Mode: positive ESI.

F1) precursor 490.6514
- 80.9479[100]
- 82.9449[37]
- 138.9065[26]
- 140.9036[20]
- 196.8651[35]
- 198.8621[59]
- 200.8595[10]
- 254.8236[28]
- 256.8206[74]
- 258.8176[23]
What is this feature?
Reads as inorganic or metal-containing ion. Confidence 0.80. Retention 90 s.

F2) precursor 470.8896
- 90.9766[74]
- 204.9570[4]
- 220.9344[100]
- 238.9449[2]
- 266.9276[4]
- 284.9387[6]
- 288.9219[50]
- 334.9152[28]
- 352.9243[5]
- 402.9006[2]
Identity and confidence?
Reads as inorganic or metal-containing ion. Confidence 0.80. Retention 82 s.

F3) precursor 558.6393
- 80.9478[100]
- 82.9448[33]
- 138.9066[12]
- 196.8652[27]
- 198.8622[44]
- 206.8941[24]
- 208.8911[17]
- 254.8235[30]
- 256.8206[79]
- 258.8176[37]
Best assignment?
Reads as inorganic or metal-containing ion. Confidence 0.80. Retention 90 s.

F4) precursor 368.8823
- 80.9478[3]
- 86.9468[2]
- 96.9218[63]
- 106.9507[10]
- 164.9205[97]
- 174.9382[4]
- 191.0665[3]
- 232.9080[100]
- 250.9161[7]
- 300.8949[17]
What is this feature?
Reads as inorganic or metal-containing ion. Confidence 0.80. Retention 85 s.

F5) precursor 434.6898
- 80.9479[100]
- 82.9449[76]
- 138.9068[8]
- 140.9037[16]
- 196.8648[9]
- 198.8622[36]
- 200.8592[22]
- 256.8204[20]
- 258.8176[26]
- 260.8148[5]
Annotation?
Reads as inorganic or metal-containing ion. Confidence 0.80. Retention 90 s.

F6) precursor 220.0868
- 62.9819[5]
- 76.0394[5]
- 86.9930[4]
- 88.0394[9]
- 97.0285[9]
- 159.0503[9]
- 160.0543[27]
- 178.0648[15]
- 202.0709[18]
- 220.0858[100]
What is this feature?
Small ions: 97.0285 C5H5O2+, 88.0394 C3H6NO2+, 76.0394 C2H6NO2+. No formula scored well. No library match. Retention 92 s.

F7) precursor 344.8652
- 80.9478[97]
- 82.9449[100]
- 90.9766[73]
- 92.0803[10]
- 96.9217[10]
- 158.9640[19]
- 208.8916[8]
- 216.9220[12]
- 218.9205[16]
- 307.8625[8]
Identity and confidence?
Reads as inorganic or metal-containing ion. Confidence 0.80. Retention 87 s.

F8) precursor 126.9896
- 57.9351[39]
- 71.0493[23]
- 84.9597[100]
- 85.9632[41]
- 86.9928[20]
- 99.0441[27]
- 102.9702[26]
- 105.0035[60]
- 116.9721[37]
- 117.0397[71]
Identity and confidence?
No formula scored well. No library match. Retention 80 s.

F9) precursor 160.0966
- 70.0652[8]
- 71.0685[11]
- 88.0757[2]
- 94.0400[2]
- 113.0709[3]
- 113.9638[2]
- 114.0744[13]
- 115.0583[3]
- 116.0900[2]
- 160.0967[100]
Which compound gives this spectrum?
Tentative composition C7H14NO3+. Retention 101 s.

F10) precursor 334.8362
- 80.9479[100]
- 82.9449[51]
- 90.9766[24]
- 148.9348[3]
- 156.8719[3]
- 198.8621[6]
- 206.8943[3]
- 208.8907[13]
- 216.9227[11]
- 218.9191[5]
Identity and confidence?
Reads as inorganic or metal-containing ion. Confidence 0.80. Retention 87 s.

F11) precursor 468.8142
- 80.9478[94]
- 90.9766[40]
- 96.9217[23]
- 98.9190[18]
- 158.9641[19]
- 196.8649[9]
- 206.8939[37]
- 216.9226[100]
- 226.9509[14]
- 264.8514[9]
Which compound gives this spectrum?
Reads as inorganic or metal-containing ion. Confidence 0.80. Retention 87 s.

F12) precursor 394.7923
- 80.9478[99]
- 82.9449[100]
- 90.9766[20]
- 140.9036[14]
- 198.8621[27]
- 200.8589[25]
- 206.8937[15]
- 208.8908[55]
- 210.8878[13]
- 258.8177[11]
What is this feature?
Reads as inorganic or metal-containing ion. Confidence 0.80. Retention 91 s.

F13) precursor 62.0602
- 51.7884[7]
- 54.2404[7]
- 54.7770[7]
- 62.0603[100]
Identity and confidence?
Composition C2H8NO+; not identified further. May be an in-source fragment. Retention 94 s.

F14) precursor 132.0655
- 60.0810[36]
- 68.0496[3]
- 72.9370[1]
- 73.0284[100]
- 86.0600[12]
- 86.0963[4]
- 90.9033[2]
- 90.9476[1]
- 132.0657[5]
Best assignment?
Likely 4-hydroxyproline, O=C(O)C1CC(O)CN1 (C5H9NO3, [M+H]+). Class: Carboxylic acids and derivatives. Confidence 0.79. Retention 101 s.
Fragment ions: 132.0657: precursor; 86.0600: C4H8NO+ (CH2O2 lost); 73.0284: C3H5O2+ (C2H5NO lost); 60.0810: C3H10N+ (C2O3 lost)
Ranked candidates for C5H9NO3 [M+H]+: 4-hydroxyproline, O=C(O)C1CC(O)CN1: 0.79; 5-aminolevulinic acid, NCC(=O)CCC(=O)O: 0.03; not listed: 0.18

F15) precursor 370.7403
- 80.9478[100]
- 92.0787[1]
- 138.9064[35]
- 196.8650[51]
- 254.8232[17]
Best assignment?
Reads as inorganic or metal-containing ion. Confidence 0.80. Retention 89 s.

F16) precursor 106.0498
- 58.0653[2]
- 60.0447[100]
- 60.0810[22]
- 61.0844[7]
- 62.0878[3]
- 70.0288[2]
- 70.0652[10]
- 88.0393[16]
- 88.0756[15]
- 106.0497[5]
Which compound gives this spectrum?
Likely SERINE, NC(CO)C(=O)O (C3H7NO3, [M+H]+). A better scan would help confirm this. Confidence 0.79. Retention 93 s.
Fragment ions: 106.0497: precursor; 88.0393: C3H6NO2+ (H2O lost); 60.0447: C2H6NO+ (CH2O2 lost)
Ranked candidates for C3H7NO3 [M+H]+: SERINE, NC(CO)C(=O)O: 0.79; not listed: 0.21

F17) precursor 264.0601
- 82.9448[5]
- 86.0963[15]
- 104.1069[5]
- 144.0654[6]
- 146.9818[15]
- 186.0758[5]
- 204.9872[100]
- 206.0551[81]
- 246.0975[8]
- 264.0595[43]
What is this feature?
Tentative composition C7H16NNaO6P+. Another ion of the same compound would help confirm this. Confidence 0.70. Retention 100 s.
Fragment ions: 264.0595: precursor; 206.0551: C5H14NNaO4P+ (C2H2O2 lost); 204.9872: C4H7NaO6P+ (C3H9N lost); 146.9818: C2H5NaO4P+; 144.0654: C6H10NO3+; 104.1069: C5H14NO+; 86.0963: C5H12N+

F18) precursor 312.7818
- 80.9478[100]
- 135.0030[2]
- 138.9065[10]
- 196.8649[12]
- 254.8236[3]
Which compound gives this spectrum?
Reads as inorganic or metal-containing ion. Confidence 0.80. Retention 89 s.

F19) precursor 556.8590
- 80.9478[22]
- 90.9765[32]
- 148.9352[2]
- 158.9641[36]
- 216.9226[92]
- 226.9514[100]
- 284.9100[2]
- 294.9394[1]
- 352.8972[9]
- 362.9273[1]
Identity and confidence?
Reads as inorganic or metal-containing ion. Confidence 0.80. Retention 85 s.

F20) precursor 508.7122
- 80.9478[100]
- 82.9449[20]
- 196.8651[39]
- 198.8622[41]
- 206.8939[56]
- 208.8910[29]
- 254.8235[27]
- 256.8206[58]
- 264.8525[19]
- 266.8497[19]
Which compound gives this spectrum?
Reads as inorganic or metal-containing ion. Confidence 0.80. Retention 91 s.

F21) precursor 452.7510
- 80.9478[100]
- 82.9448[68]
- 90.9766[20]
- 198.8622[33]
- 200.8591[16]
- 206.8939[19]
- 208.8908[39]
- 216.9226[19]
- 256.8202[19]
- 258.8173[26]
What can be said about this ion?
Reads as inorganic or metal-containing ion. Confidence 0.80. Retention 91 s.

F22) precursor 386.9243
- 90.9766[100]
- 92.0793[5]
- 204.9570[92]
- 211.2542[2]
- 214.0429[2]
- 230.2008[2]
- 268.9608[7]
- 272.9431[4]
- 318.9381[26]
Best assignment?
Reads as inorganic or metal-containing ion. Confidence 0.80. Retention 82 s.

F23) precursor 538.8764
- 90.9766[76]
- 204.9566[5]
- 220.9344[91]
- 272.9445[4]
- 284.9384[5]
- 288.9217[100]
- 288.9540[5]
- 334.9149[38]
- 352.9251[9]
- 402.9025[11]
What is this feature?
Reads as inorganic or metal-containing ion. Confidence 0.80. Retention 83 s.

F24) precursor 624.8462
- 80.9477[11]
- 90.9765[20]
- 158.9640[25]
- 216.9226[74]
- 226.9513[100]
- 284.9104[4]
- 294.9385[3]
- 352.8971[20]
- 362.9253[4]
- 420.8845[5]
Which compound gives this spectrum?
Reads as inorganic or metal-containing ion. Confidence 0.80. Retention 86 s.

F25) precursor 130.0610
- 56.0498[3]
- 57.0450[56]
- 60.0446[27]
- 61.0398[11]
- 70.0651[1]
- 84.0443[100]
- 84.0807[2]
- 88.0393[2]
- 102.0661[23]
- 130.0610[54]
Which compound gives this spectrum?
C4H8N3O2+; most likely C4H7N3O2 as [M+H]+. No structure assigned. Confidence 0.96. Retention 102 s.
Fragment ions: 130.0610: precursor; 102.0661: C3H8N3O+ (CO lost); 60.0446: C2H6NO+ (C2H2N2O lost); 57.0450: C2H5N2+ (C2H3NO2 lost)
Ranked candidates for C4H7N3O2 [M+H]+: 2-amino-1-methylimidazole-4,5-diol, Cn1c(N)nc(O)c1O: 0.50; 5-hydroxy-2-methyliminoimidazolidin-4-one, CN=C1NC(=O)C(O)N1: 0.04; not listed: 0.46

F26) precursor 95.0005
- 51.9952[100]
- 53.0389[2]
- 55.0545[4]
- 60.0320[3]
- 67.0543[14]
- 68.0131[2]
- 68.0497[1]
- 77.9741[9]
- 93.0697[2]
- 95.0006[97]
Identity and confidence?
[M+H]+ of CH3ClN2O; a weak lead is chlorourea, NC(=O)NCl or something close to it. Confidence 0.52. Retention 99 s.
Fragment ions: 95.0006: precursor; 77.9741: CHClNO+ (NH3 lost)
Ranked candidates for CH3ClN2O [M+H]+: chlorourea, NC(=O)NCl: 0.45; not listed: 0.55

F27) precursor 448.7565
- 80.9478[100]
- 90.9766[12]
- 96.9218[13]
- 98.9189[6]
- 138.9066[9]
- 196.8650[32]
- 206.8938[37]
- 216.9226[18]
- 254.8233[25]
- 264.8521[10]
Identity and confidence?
Reads as inorganic or metal-containing ion. Confidence 0.80. Retention 91 s.

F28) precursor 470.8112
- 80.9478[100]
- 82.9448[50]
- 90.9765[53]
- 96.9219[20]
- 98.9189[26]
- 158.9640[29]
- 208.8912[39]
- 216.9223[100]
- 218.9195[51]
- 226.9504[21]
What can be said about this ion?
Reads as inorganic or metal-containing ion. Confidence 0.80. Retention 87 s.

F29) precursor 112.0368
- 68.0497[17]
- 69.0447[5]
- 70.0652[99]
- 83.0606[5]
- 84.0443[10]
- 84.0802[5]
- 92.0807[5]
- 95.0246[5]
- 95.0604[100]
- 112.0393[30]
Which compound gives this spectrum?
Composition C3H7NNaO2+; not identified further. Another ion of the same compound would help confirm this. Retention 93 s.

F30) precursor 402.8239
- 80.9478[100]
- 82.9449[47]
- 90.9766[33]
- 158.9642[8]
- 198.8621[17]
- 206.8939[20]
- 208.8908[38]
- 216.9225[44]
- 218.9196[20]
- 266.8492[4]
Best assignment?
Reads as inorganic or metal-containing ion. Confidence 0.80. Retention 91 s.

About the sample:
Sample origin: Homo sapiens
Sample: material: serum (reference material SRM 909c); method: LC-MS/MS positive, data-dependent MS2 setting IE1
Data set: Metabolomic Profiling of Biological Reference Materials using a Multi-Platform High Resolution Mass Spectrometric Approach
Keywords: Metabolomics, Biofluid
